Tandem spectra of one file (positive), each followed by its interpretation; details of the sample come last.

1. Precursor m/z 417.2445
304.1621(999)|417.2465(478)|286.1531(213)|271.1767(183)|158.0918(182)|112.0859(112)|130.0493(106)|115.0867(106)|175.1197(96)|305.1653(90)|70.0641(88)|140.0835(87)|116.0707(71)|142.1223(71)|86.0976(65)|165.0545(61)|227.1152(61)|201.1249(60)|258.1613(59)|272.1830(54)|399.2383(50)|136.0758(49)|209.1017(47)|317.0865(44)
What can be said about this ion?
Best ion formula, uncertain: C17H33N6O6+. (p = 0.76). Elutes at 1.5 min.
Fragment ions: 417.2465 C17H33N6O6+ precursor; 304.1621 C11H22N5O5+ loss of C6H11NO; 271.1767 C12H23N4O3+ loss of C5H10N2O3; 209.1017 C8H17O6+; 175.1197 C6H15N4O2+; 165.0545 C9H9O3+; 158.0918 C6H12N3O2+; 142.1223 C8H16NO+; 136.0758 C8H10NO+; 130.0493 C5H8NO3+; 116.0707 C5H10NO2+; 115.0867 C5H11N2O+; 112.0859 C5H10N3+

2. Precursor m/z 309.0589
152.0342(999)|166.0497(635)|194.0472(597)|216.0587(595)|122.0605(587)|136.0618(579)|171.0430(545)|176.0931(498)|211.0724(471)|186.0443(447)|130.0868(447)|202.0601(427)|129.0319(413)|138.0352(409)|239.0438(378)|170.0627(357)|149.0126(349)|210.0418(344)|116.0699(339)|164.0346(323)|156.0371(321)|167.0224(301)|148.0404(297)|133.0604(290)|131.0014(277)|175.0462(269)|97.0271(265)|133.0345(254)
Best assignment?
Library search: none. Formula: undetermined. By mass alone: 136.0618 C5H6N5+, 130.0868 C6H12NO2+, 122.0605 C7H8NO+, 116.0699 C5H10NO2+. Possible markers: 136.0618 (protonated adenine). Elutes at 0.3 min.

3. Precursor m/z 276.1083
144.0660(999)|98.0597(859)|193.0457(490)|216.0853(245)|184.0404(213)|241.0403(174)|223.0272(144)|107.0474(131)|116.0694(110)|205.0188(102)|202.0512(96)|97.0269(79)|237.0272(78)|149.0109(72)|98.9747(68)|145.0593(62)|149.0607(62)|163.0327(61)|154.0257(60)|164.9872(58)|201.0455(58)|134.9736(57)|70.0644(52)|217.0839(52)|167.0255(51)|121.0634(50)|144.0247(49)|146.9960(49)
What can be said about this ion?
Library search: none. Formula: undetermined. Mass differences fit C2H4O2 to 216.0853, C5H8O4 to 144.0660. By mass alone: 144.0660 C6H10NO3+, 98.0597 C5H8NO+. Elutes at 1.5 min.

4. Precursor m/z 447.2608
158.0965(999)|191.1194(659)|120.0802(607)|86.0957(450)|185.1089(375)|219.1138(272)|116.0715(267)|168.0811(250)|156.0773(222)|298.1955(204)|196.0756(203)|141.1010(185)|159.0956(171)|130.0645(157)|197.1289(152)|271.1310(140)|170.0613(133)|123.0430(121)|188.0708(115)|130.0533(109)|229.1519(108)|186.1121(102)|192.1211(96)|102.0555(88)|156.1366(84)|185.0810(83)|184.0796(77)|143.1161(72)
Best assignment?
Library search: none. Formula: undetermined. By mass alone: 168.0811 C12H10N+, 158.0965 C11H12N+, 130.0645 C9H8N+, 120.0802 C8H10N+, 102.0555 C4H8NO2+. Possible markers: 130.0645 (indole methylene), 120.0802 (phenylalanine immonium). Elutes at 3.4 min.

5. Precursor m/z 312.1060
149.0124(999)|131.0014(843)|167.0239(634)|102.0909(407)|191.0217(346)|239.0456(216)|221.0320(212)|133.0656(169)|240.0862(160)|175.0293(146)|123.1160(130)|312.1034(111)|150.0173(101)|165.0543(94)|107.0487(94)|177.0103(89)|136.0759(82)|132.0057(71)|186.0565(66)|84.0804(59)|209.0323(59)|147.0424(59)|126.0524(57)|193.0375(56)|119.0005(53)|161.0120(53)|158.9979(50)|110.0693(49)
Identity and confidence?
The ion is C12H19NNaO7+. This ion alone may not settle the call. Some main peaks are unassigned, so the spectrum may be mixed. Elutes at 2.3 min.

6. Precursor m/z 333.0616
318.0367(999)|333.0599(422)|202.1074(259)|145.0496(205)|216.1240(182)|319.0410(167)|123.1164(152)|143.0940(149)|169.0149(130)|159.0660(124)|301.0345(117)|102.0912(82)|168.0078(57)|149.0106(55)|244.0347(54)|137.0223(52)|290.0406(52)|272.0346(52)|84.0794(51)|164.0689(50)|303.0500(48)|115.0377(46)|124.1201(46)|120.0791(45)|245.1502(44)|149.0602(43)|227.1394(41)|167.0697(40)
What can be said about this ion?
Ion C16H13O8+, likely [M+H]+ of C16H12O8; structure open. Elutes at 3.5 min.

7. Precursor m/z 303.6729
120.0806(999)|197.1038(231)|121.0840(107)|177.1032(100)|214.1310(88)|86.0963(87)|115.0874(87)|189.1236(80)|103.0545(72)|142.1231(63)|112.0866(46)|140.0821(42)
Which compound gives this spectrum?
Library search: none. Formula: undetermined. By mass alone: 103.0545 C8H7+, 86.0963 C5H12N+. Elutes at 2.7 min.

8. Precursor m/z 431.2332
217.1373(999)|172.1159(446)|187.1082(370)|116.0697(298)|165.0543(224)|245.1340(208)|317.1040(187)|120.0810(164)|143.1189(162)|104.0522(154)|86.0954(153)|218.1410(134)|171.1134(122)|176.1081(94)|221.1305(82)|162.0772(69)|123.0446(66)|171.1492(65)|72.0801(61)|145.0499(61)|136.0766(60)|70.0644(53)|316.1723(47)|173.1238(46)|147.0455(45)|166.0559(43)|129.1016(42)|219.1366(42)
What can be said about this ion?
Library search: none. Formula: undetermined. By mass alone: 171.1492 C9H19N2O+, 162.0772 C7H8N5+, 123.0446 C7H7O2+, 120.0810 C8H10N+, 72.0801 C4H10N+. Possible markers: 120.0810 (phenylalanine immonium). Elutes at 2.8 min.

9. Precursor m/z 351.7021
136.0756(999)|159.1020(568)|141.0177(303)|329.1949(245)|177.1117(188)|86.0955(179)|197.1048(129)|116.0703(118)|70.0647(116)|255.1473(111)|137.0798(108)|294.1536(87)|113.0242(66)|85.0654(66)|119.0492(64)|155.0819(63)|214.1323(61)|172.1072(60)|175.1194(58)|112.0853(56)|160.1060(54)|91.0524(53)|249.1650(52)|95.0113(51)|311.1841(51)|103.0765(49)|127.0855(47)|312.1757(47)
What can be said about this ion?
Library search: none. Formula: undetermined. By mass alone: 136.0756 C8H10NO+, 116.0703 C5H10NO2+, 85.0654 C5H9O+, 70.0647 C4H8N+. Possible markers: 136.0756 (tyrosine immonium). Elutes at 2.6 min.

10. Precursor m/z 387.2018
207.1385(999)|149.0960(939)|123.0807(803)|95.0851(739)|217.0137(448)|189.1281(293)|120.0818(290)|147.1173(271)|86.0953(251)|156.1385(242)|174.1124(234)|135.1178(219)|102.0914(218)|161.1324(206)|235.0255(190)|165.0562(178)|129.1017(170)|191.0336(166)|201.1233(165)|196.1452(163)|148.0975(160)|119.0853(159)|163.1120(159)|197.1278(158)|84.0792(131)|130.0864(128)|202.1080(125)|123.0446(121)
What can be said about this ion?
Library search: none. Formula: undetermined. Mass differences fit C6H12O6 to 207.1385. By mass alone: 174.1124 C8H16NO3+, 163.1120 C11H15O+, 161.1324 C12H17+, 156.1385 C9H18NO+, 149.0960 C10H13O+, 147.1173 C11H15+, 130.0864 C6H12NO2+, 123.0807 C8H11O+, 123.0446 C7H7O2+, 119.0853 C9H11+, 102.0914 C5H12NO+, 95.0851 C7H11+. Elutes at 2.8 min.

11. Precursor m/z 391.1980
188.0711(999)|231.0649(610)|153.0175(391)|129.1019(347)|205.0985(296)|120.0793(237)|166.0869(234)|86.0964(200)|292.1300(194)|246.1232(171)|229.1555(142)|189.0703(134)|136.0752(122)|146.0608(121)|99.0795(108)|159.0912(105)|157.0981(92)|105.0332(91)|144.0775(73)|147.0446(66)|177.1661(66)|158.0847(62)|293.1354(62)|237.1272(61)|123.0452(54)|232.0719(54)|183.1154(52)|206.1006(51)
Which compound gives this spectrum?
Ion C19H27N4O5+, likely [M+H]+ of C19H26N4O5; structure open. (p = 0.87). Elutes at 3.0 min.
Fragment ions: 292.1300 C14H18N3O4+ loss of C5H9NO; 246.1232 C13H16N3O2+ loss of C6H11NO3; 237.1272 C17H17O+ loss of C2H10N4O4; 232.0719 C11H10N3O3+ loss of C8H17NO2; 231.0649 C13H11O4+ loss of C6H16N4O; 229.1555 C11H21N2O3+ loss of C8H6N2O2; 189.0703 C15H9+; 188.0711 C11H10NO2+; 166.0869 C9H12NO2+; 159.0912 C10H11N2+; 157.0981 C7H13N2O2+; 153.0175 C7H5O4+; 147.0446 C9H7O2+; 146.0608 C9H8NO+; 144.0775 C5H10N3O2+; 136.0752 C8H10NO+; 129.1019 C6H13N2O+; 105.0332 C7H5O+; 99.0795 C6H11O+; 86.0964 C5H12N+
Ranked candidates for C19H26N4O5 [M+H]+: CC(C)C(N)C(=O)NC(CO)C(=O)NC(Cc1c[nH]c2ccccc12)C(=O)O (0.39); other (0.61)

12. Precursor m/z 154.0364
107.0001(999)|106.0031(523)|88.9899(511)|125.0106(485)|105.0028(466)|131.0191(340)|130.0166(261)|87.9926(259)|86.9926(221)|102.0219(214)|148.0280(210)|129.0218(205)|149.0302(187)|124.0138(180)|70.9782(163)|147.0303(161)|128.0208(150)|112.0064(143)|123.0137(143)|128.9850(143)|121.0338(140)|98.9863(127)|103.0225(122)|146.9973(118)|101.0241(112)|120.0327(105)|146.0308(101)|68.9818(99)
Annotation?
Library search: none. Formula: undetermined. Elutes at 0.2 min.

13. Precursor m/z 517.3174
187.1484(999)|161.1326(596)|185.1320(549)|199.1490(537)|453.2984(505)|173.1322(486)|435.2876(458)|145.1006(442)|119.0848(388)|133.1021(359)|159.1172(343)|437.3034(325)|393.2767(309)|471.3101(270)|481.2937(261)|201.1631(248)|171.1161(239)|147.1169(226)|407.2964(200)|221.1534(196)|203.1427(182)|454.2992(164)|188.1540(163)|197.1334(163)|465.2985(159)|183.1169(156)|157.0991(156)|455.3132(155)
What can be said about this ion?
Ion C30H45O7+, likely [M+H]+ of C30H44O7; structure open. (p = 0.80). Elutes at 4.4 min.
Fragment ions: 481.2937 C30H41O5+ loss of 2 H2O; 471.3101 C29H43O5+ loss of CH2O2; 453.2984 C29H41O4+ loss of CH2O2 + H2O; 437.3034 C29H41O3+ loss of CH4O4; 435.2876 C29H39O3+ loss of CH6O4; 221.1534 C14H21O2+; 203.1427 C14H19O+; 201.1631 C15H21+; 199.1490 C15H19+; 187.1484 C14H19+; 185.1320 C14H17+; 183.1169 C14H15+; 173.1322 C13H17+; 171.1161 C13H15+; 161.1326 C12H17+; 159.1172 C12H15+; 147.1169 C11H15+; 145.1006 C11H13+; 133.1021 C10H13+; 119.0848 C9H11+

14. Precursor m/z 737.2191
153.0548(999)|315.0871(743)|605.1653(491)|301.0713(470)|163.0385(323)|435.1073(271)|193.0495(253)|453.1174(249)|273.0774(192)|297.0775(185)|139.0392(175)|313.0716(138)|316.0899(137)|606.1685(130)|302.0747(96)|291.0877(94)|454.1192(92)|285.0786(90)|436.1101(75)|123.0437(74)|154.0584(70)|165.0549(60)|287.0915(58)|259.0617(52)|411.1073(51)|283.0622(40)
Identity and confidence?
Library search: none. Formula: undetermined. By mass alone: 153.0548 C8H9O3+, 139.0392 C7H7O3+, 123.0437 C7H7O2+. Elutes at 2.7 min.

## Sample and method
Source given for the study: food metagenome
Instrument: maXis
Strain: apple variety Granny
Time: day 10 of fermentation
Method: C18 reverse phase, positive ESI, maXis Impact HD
Extract: methanol
Material: particulate matter from fermenting juice
Latitude and longitude as deposited: 33.09 N, 116.64 W
Data set: GFOP - Food - Plate1-26;28
Keywords: Food, Global FoodOmics, GFOP, Beverage
